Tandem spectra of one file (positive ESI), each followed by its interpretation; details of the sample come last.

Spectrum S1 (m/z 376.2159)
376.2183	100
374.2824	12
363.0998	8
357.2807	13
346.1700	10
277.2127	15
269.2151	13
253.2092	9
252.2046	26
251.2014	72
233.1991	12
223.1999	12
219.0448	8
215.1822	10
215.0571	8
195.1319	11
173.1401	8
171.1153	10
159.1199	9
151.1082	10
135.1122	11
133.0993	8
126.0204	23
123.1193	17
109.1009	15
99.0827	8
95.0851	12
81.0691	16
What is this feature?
Best ion formula, uncertain: C18H34NO5S+. This scan alone may not settle the call. Confidence 0.80. RT 330 s.
Peaks:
m/z 81.0691 C6H9+
m/z 95.0851 C7H11+
m/z 109.1009 C8H13+
m/z 126.0204 C2H8NO3S+
m/z 133.0993 C10H13+
m/z 159.1199 C9H19S+
m/z 171.1153 C13H15+
m/z 215.1822 C13H27S+
m/z 251.2014 C16H27O2+
m/z 346.1700 C16H28NO5S+ (C2H6 lost)
m/z 376.2183 C18H34NO5S+ (precursor)

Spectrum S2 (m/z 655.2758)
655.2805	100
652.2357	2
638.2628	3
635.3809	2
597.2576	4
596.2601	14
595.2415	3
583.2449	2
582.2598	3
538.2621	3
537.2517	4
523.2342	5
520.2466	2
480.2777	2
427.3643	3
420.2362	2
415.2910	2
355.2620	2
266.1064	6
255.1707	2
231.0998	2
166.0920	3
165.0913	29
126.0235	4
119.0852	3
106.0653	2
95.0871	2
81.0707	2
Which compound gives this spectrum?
Best ion formula, uncertain: C36H39N4O8+. Confidence 0.60. RT 330 s.
Peaks:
m/z 81.0707 C6H9+
m/z 95.0871 C7H11+
m/z 106.0653 C7H8N+
m/z 119.0852 C9H11+
m/z 165.0913 C10H13O2+
m/z 255.1707 C13H23N2O3+
m/z 523.2342 C31H31N4O4+
m/z 538.2621 C34H36NO5+
m/z 582.2598 C34H36N3O6+ (C2H3NO2 lost)
m/z 583.2449 C34H35N2O7+ (C2H4N2O lost)
m/z 595.2415 C35H35N2O7+ (CH4N2O lost)
m/z 597.2576 C35H37N2O7+ (CH2N2O lost)
m/z 655.2805 C36H39N4O8+ (precursor)

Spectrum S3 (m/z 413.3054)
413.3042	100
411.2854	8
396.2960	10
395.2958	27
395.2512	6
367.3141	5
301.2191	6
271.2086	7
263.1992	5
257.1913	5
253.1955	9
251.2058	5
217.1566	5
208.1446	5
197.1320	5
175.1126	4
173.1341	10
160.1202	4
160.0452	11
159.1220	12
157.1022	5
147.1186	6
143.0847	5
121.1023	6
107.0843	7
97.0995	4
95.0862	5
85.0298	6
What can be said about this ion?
Best ion formula, uncertain: C27H41O3+. Confidence 0.84. RT 330 s.
Structure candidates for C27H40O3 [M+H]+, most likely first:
Episceptrumgenin, C=C1CCC2(OC1)OC1CC3C4CC=C5CC(O)CCC5(C)C4CCC3(C)C1C2C 0.20
C=C1CCC2(OC1)OC1CC3C4CC=C5CCCC(O)C5(C)C4CCC3(C)C1C2C 0.12
Calcipotriol, C=C1C(=CC=C2CCCC3(C)C2CCC3C(C)C=CC(O)C2CC2)CC(O)CC1O 0.07
C=C1C(=CC=C2CCCC3(C)C2CCC3C(C)C=C=CC(C)(C)O)CC(O)CC1O 0.04
none of these 0.57
Peaks:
m/z 85.0298 C4H5O2+
m/z 95.0862 C7H11+
m/z 97.0995 C7H13+
m/z 107.0843 C8H11+
m/z 121.1023 C9H13+
m/z 143.0847 C11H11+
m/z 157.1022 C12H13+
m/z 173.1341 C13H17+
m/z 175.1126 C12H15O+
m/z 197.1320 C15H17+
m/z 217.1566 C15H21O+
m/z 253.1955 C19H25+
m/z 257.1913 C18H25O+
m/z 263.1992 C17H27O2+
m/z 301.2191 C20H29O2+
m/z 395.2958 C27H39O2+ (H2O lost)
m/z 413.3042 C27H41O3+ (precursor)

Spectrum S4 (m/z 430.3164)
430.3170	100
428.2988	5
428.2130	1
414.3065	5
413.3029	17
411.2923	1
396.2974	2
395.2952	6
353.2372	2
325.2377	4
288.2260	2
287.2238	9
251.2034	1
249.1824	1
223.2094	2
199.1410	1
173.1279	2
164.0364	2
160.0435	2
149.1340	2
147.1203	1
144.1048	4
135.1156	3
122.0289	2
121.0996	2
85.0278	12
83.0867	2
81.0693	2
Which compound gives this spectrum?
Composition C23H44NO6+; not identified further. This scan alone may not settle the call. RT 331 s.

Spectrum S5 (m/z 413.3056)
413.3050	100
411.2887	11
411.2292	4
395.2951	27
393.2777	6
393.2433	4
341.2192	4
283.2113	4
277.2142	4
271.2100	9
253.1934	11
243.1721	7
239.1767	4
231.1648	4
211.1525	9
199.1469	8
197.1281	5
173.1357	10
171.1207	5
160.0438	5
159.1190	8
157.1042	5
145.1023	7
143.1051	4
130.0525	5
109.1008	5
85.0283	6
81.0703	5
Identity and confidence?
Best ion formula, uncertain: C27H41O3+. RT 331 s.

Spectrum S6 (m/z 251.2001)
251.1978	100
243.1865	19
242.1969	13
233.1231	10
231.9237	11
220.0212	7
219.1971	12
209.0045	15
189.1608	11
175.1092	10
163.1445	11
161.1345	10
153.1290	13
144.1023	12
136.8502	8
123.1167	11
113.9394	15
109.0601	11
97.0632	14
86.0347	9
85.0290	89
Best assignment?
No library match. No formula scored well. By mass alone: 153.1290 C10H17O+, 85.0290 C4H5O2+. RT 331 s.

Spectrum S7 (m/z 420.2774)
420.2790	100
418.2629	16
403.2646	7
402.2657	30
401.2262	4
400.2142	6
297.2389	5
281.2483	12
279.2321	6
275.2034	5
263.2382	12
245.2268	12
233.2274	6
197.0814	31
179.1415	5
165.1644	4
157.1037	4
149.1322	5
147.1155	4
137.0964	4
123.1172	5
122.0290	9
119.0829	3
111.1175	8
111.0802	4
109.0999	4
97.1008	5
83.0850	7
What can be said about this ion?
Best ion formula, uncertain: C24H38NO5+. This scan alone may not settle the call. Confidence 0.81. RT 332 s.
Peaks:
m/z 83.0850 C6H11+
m/z 97.1008 C7H13+
m/z 109.0999 C8H13+
m/z 111.0802 C7H11O+
m/z 111.1175 C8H15+
m/z 123.1172 C9H15+
m/z 137.0964 C9H13O+
m/z 147.1155 C11H15+
m/z 149.1322 C11H17+
m/z 165.1644 C12H21+
m/z 179.1415 C12H19O+
m/z 197.0814 C10H13O4+
m/z 233.2274 C17H29+
m/z 245.2268 C18H29+
m/z 263.2382 C18H31O+
m/z 279.2321 C18H31O2+
m/z 281.2483 C18H33O2+
m/z 297.2389 C18H33O3+
m/z 402.2657 C24H36NO4+ (H2O lost)
m/z 420.2790 C24H38NO5+ (precursor)

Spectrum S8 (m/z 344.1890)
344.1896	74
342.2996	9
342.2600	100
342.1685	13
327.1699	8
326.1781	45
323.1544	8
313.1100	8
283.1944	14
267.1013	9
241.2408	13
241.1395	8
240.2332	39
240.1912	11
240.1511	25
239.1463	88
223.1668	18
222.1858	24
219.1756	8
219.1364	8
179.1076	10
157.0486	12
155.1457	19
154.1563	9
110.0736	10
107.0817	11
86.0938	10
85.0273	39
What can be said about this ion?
C17H30NO4S+; most likely C17H29NO4S as [M+H]+. No structure assigned. This scan alone may not settle the call. Confidence 0.75. RT 332 s.
Peaks:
m/z 85.0273 C4H5O2+
m/z 157.0486 C7H9O4+
m/z 179.1076 C11H15O2+
m/z 219.1364 C14H19O2+
m/z 222.1858 C14H24NO+
m/z 223.1668 C14H23O2+
m/z 239.1463 C14H23OS+
m/z 240.2332 C15H30NO+
m/z 326.1781 C17H28NO3S+ (H2O lost)
m/z 344.1896 C17H30NO4S+ (precursor)

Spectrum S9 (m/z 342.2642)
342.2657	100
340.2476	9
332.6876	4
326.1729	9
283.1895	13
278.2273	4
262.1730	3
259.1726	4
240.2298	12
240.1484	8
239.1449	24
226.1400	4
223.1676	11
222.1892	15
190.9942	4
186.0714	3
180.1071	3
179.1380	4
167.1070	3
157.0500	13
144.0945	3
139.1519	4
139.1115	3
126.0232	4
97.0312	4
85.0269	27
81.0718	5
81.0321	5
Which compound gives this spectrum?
Best ion formula, uncertain: C19H36NO4+. This scan alone may not settle the call. RT 334 s.

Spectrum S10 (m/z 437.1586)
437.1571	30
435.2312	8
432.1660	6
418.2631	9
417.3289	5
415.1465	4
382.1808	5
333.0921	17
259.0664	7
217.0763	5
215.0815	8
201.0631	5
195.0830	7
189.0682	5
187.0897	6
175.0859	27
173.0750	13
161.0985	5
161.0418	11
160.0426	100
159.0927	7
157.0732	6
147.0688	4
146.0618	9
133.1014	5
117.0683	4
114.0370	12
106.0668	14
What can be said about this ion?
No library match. Candidate ion formulas, none certain: C17H29N2O9S+, score 0.10. RT 334 s.

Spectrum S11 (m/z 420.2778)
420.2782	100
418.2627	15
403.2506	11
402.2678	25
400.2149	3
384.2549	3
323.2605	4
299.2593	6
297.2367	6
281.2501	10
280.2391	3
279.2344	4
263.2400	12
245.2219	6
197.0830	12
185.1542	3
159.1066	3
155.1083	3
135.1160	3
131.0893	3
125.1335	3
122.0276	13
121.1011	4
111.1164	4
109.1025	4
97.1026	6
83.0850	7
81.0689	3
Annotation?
C21H42NO5S+; most likely C21H41NO5S as [M+H]+. No structure assigned. Confidence 0.79. RT 335 s.
Peaks:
m/z 81.0689 C6H9+
m/z 83.0850 C6H11+
m/z 97.1026 C7H13+
m/z 109.1025 C8H13+
m/z 111.1164 C8H15+
m/z 121.1011 C9H13+
m/z 122.0276 C3H8NO2S+
m/z 125.1335 C9H17+
m/z 131.0893 C7H15S+
m/z 135.1160 C10H15+
m/z 185.1542 C11H21O2+
m/z 197.0830 C7H17O4S+
m/z 279.2344 C18H31O2+
m/z 281.2501 C18H33O2+
m/z 299.2593 C18H35O3+
m/z 323.2605 C20H35O3+ (CH7NO2S lost)
m/z 384.2549 C21H38NO3S+ (2 H2O lost)
m/z 402.2678 C21H40NO4S+ (H2O lost)
m/z 403.2506 C21H39O5S+ (NH3 lost)
m/z 420.2782 C21H42NO5S+ (precursor)

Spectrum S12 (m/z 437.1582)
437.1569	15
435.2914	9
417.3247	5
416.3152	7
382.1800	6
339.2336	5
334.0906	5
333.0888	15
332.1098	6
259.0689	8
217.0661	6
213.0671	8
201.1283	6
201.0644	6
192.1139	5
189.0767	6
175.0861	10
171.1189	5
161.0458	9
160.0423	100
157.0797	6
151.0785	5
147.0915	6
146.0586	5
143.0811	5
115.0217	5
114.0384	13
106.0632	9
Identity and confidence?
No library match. Candidate ion formulas, none certain: C17H29N2O9S+, score 0.10. RT 335 s.

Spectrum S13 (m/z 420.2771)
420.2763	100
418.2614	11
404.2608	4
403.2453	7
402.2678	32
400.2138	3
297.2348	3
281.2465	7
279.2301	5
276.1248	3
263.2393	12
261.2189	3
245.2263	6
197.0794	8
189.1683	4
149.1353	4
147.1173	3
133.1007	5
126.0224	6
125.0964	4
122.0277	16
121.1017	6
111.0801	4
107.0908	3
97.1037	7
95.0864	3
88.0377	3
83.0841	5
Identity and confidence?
C21H42NO5S+; most likely C21H41NO5S as [M+H]+. No structure assigned. Confidence 0.78. RT 336 s.
Peaks:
m/z 83.0841 C6H11+
m/z 88.0377 C3H6NO2+
m/z 95.0864 C7H11+
m/z 111.0801 C7H11O+
m/z 121.1017 C9H13+
m/z 122.0277 C3H8NO2S+
m/z 125.0964 C8H13O+
m/z 126.0224 C2H8NO3S+
m/z 133.1007 C10H13+
m/z 147.1173 C11H15+
m/z 189.1683 C11H25S+
m/z 197.0794 C10H13O4+
m/z 245.2263 C18H29+
m/z 261.2189 C18H29O+
m/z 263.2393 C18H31O+
m/z 276.1248 C12H22NO4S+
m/z 279.2301 C18H31O2+
m/z 281.2465 C18H33O2+
m/z 402.2678 C21H40NO4S+ (H2O lost)
m/z 420.2763 C21H42NO5S+ (precursor)

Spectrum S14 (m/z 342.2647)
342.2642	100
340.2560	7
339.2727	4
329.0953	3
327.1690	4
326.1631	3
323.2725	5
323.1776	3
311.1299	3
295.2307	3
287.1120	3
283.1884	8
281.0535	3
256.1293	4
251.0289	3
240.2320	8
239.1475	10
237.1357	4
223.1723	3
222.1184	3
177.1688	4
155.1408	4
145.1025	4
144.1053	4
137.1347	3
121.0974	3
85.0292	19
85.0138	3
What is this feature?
Best ion formula, uncertain: C19H36NO4+. RT 336 s.

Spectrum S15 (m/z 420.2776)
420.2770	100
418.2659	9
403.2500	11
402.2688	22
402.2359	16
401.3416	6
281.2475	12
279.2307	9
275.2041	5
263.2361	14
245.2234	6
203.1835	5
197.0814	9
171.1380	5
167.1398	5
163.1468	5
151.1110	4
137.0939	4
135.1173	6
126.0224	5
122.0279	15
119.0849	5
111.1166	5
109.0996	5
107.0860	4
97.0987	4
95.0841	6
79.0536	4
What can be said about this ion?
C21H42NO5S+; most likely C21H41NO5S as [M+H]+. No structure assigned. Confidence 0.78. RT 337 s.
Peaks:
m/z 79.0536 C6H7+
m/z 95.0841 C7H11+
m/z 107.0860 C8H11+
m/z 109.0996 C8H13+
m/z 111.1166 C8H15+
m/z 119.0849 C9H11+
m/z 122.0279 C3H8NO2S+
m/z 126.0224 C2H8NO3S+
m/z 135.1173 C10H15+
m/z 151.1110 C10H15O+
m/z 163.1468 C12H19+
m/z 171.1380 C10H19O2+
m/z 197.0814 C10H13O4+
m/z 203.1835 C12H27S+
m/z 263.2361 C18H31O+
m/z 275.2041 C15H31O2S+
m/z 279.2307 C18H31O2+
m/z 281.2475 C18H33O2+
m/z 402.2688 C21H40NO4S+ (H2O lost)
m/z 403.2500 C21H39O5S+ (NH3 lost)
m/z 420.2770 C21H42NO5S+ (precursor)

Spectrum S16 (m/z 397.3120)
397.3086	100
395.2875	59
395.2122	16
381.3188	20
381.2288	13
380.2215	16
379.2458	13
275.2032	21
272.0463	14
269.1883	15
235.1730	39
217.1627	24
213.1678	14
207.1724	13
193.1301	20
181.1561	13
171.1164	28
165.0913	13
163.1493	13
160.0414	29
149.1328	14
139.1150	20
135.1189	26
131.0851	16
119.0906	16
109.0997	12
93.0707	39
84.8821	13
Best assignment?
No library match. No formula scored well. By mass alone: 163.1493 C12H19+, 149.1328 C11H17+, 93.0707 C7H9+. RT 341 s.

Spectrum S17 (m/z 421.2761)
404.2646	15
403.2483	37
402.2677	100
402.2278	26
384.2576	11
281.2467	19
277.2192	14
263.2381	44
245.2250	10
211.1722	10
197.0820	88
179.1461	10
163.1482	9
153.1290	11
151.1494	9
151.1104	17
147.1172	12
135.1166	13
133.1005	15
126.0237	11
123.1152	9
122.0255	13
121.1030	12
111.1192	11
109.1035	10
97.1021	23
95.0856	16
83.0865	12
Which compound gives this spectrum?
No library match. No formula scored well. By mass alone: 151.1494 C11H19+, 147.1172 C11H15+, 97.1021 C7H13+, 83.0865 C6H11+. RT 342 s.

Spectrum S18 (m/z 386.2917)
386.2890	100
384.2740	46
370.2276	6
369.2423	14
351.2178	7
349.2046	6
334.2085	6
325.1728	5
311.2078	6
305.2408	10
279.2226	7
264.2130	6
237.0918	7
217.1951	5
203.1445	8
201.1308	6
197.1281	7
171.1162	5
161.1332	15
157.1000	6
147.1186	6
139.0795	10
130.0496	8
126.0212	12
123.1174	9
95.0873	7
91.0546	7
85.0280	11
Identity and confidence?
Best ion formula, uncertain: C21H40NO5+. This scan alone may not settle the call. RT 342 s.

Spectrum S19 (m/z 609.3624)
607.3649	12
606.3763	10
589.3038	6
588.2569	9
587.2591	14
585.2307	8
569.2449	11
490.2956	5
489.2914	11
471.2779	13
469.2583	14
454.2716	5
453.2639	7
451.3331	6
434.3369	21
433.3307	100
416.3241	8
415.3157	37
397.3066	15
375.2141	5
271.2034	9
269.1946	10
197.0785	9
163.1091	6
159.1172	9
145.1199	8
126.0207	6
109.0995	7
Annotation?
Best ion formula, uncertain: C33H53O10+. Confidence 0.60. RT 343 s.
Peaks:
m/z 109.0995 C8H13+
m/z 159.1172 C12H15+
m/z 197.0785 C10H13O4+
m/z 271.2034 C19H27O+
m/z 375.2141 C22H31O5+
m/z 397.3066 C27H41O2+
m/z 415.3157 C27H43O3+
m/z 433.3307 C27H45O4+

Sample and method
Sample origin: Mus musculus
Instrument: maXis
Preparation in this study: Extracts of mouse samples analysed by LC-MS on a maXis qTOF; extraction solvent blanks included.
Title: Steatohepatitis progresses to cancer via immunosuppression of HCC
